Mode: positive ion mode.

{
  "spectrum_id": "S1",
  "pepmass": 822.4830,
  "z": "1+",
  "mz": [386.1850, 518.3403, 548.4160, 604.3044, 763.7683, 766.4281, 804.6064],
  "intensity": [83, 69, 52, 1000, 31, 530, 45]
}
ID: Best ion formula, uncertain: C48H69KN3O6+. This ion alone may not settle the call. (p = 0.68). tR 854 s.
Annotated peaks: 604.3044 C34H47KNO6+; 386.1850 C19H29KN3O3+

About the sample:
Species: Homo sapiens
MS platform: LTQ Velos ETD
Preparation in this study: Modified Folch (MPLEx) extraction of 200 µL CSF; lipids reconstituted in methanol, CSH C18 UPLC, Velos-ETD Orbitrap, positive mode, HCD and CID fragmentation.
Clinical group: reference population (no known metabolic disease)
Material: cerebrospinal fluid
Method: lipidomics LC-MS/MS positive mode
Data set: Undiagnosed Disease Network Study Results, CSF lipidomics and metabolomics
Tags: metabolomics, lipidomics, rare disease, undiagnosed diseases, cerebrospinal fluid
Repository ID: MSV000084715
